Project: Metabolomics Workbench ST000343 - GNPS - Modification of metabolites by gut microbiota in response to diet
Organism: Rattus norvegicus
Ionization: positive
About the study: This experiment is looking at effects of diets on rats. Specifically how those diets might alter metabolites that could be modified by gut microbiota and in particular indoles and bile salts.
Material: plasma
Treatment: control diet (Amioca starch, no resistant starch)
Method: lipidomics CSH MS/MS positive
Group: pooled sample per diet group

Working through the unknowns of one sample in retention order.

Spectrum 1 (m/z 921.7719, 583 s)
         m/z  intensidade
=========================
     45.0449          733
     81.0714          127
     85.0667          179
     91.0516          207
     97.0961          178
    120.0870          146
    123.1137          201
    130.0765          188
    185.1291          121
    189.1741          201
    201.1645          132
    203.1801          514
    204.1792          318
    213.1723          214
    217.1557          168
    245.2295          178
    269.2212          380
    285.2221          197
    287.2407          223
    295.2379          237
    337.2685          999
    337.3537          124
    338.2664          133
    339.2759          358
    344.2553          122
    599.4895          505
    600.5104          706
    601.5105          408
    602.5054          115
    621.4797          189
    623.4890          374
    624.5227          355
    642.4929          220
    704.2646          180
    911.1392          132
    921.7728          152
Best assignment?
Tentative composition C59H102NO6+. The selected precursor is its M+1 isotope peak.

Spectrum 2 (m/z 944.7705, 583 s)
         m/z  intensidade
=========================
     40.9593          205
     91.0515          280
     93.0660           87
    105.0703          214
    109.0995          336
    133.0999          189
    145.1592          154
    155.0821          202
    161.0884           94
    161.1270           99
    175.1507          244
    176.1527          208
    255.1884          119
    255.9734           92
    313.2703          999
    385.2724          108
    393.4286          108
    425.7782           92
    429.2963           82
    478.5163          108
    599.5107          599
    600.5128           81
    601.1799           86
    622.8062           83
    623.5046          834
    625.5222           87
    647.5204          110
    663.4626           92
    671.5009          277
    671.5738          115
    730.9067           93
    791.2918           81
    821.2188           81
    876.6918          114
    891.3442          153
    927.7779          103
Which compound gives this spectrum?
Main product ions: 671.5738 C47H75O2+, 671.5009 C45H67O4+, 647.5204 C40H71O6+, 145.1592 C9H21O+, 133.0999 C10H13+, 105.0703 C8H9+. The ion is C61H102NO6+.

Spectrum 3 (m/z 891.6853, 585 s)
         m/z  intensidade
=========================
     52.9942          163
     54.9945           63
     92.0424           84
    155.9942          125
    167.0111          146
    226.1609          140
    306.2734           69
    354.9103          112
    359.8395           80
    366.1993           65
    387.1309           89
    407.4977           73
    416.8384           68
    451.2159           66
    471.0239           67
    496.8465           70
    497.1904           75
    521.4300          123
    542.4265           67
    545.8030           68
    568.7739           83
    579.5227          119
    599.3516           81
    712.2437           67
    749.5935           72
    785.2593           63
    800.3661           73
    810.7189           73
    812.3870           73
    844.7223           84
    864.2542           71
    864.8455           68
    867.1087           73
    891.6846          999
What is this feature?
The ion is C55H96KO6+. This ion alone may not settle the call.

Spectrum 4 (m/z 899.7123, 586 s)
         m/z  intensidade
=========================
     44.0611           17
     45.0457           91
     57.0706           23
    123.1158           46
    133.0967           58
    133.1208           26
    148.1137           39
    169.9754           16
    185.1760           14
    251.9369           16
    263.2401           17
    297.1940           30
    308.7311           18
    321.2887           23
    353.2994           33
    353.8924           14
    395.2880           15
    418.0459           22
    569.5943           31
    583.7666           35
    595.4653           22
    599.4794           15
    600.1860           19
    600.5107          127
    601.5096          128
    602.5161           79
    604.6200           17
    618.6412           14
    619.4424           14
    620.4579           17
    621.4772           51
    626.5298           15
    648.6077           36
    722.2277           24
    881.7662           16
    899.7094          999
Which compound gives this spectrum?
The ion is C57H96NaO6+. This ion alone may not settle the call.

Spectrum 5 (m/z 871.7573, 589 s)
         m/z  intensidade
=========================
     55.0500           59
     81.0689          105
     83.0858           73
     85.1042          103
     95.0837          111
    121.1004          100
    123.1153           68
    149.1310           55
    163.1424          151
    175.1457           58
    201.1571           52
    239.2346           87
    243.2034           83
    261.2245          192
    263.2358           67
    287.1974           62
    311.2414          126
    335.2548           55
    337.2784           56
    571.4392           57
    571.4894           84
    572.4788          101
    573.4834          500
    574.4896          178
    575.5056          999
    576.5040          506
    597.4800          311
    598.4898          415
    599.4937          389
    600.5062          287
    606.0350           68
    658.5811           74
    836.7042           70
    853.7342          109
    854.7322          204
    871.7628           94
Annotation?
The ion is C55H100NO6+. The selected precursor is its M+1 isotope peak.

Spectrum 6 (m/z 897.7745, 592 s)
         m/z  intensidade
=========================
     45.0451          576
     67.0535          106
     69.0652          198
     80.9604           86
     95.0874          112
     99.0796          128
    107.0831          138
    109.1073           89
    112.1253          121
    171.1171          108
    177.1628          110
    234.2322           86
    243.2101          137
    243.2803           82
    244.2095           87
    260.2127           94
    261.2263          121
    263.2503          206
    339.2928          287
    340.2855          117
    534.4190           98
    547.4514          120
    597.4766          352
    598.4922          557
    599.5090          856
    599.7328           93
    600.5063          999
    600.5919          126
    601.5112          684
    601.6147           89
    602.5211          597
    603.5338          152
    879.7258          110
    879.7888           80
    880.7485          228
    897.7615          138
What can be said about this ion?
The ion is C57H102NO6+. The selected precursor is its M+1 isotope peak.

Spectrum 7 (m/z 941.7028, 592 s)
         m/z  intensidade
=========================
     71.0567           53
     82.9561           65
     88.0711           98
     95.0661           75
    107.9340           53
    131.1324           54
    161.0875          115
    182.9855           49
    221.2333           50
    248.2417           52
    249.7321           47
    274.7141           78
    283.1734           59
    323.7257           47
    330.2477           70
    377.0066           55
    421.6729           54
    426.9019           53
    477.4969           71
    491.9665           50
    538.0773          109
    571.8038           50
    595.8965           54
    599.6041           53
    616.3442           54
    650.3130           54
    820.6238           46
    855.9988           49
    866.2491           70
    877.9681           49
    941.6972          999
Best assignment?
Tentative composition C59H98KO6+. This ion alone may not settle the call.

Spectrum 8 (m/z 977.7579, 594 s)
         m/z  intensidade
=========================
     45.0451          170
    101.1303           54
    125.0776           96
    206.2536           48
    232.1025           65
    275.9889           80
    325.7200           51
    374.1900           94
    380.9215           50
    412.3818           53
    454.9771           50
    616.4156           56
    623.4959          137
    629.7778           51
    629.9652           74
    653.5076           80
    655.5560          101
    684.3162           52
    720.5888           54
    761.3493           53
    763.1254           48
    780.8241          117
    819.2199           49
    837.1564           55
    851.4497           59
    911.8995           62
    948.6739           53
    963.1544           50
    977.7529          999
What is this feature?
Tentative composition C63H102NaO6+.

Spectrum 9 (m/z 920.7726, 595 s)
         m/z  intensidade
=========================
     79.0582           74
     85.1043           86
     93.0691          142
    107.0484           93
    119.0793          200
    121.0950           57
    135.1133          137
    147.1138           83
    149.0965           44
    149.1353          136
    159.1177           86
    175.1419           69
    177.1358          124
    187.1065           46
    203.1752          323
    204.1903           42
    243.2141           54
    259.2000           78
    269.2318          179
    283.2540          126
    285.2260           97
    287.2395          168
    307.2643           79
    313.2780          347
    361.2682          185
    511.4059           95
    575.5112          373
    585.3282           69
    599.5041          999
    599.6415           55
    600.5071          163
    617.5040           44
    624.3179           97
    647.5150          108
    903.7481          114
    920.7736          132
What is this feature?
Peaks explained: 107.0484 C7H7O+, 93.0691 C7H9+. The ion is C59H102NO6+.

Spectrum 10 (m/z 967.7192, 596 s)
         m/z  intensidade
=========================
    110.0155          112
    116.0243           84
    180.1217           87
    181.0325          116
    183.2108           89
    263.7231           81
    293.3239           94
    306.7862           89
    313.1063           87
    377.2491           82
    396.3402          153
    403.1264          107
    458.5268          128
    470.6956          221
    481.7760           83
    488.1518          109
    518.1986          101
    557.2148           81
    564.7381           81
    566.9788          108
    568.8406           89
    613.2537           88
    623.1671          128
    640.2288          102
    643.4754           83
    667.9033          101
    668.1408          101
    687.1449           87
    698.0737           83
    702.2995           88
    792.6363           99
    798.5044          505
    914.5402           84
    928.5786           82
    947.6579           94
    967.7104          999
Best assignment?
Tentative composition C61H100KO6+. This ion alone may not settle the call. Some main peaks are unassigned, so the spectrum may be mixed.

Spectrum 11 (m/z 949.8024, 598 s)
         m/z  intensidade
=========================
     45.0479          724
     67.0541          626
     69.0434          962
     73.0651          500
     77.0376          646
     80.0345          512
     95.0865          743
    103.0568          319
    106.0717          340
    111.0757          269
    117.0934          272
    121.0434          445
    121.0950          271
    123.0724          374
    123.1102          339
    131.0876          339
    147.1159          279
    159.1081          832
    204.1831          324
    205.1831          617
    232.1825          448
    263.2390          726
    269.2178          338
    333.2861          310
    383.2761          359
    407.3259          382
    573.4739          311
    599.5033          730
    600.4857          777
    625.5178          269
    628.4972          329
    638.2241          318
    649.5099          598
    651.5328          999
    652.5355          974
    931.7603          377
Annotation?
Tentative composition C61H106NO6+. The selected precursor is its M+1 isotope peak.

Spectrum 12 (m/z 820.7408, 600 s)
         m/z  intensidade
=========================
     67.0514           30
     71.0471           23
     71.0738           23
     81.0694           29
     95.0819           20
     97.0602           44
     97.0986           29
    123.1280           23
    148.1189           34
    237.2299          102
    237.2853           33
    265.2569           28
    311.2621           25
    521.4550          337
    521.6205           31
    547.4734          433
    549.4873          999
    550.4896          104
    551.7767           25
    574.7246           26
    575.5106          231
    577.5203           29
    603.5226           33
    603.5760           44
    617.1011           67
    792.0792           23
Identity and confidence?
The ion is C51H98NO6+. A better scan would help confirm this.

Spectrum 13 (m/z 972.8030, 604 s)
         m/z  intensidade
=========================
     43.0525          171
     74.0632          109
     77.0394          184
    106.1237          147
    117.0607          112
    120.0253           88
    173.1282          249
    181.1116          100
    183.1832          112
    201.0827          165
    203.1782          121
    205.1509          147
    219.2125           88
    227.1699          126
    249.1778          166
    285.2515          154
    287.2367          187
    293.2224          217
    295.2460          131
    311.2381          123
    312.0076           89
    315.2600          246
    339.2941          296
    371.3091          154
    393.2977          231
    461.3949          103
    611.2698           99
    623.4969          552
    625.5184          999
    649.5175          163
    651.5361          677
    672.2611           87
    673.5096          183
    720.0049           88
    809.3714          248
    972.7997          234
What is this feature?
Main product ions: 625.5184 C41H69O4+, 393.2977 C24H41O4+, 287.2367 C20H31O+. The ion is C63H106NO6+.

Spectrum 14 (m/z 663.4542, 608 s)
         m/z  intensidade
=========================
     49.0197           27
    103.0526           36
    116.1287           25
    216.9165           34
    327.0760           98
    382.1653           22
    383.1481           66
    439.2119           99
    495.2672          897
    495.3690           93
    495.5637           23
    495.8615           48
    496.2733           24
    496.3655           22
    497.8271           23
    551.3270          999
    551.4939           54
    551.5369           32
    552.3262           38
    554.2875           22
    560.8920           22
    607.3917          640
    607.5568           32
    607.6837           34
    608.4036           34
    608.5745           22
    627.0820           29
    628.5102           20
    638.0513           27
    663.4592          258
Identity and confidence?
[M+H]+ of C42H63O4P, probably Tris(2,4-di-tert-butylphenyl)phosphate, CC(C)(C)c1ccc(OP(=O)(Oc2ccc(C(C)(C)C)cc2C(C)(C)C)Oc2ccc(C(C)(C)C)cc2C(C)(C)C)c(C(C)(C)C)c1. A better scan would help confirm this.
Candidates for C42H63O4P [M+H]+, with the chance of each: Tris(2,4-di-tert-butylphenyl)phosphate, CC(C)(C)c1ccc(OP(=O)(Oc2ccc(C(C)(C)C)cc2C(C)(C)C)Oc2ccc(C(C)(C)C)cc2C(C)(C)C)c(C(C)(C)C)c1, p=0.74; tris(3,5-ditert-butylphenyl) phosphate, CC(C)(C)c1cc(OP(=O)(Oc2cc(C(C)(C)C)cc(C(C)(C)C)c2)Oc2cc(C(C)(C)C)cc(C(C)(C)C)c2)cc(C(C)(C)C)c1, p=0.04; not listed, p=0.22

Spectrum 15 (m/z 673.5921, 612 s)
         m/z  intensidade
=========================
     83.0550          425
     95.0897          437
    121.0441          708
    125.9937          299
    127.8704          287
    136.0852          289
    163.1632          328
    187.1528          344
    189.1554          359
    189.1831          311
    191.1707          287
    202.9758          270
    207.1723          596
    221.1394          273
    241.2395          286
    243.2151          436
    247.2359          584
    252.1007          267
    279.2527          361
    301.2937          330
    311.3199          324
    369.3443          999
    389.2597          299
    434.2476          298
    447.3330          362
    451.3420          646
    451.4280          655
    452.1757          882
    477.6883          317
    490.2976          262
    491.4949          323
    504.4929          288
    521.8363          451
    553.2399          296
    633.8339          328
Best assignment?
Tentative composition C47H77O2+. Some main peaks are unassigned, so the spectrum may be mixed.

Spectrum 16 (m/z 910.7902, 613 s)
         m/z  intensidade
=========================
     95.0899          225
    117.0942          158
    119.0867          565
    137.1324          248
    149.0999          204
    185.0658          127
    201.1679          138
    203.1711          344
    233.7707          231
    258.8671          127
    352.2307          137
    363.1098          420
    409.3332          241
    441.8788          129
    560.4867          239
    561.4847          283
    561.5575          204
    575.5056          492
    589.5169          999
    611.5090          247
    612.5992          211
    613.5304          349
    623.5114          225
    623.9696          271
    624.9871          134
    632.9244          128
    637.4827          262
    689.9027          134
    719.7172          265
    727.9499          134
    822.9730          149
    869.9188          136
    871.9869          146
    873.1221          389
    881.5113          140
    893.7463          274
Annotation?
Tentative composition C58H104NO6+. A better scan would help confirm this.
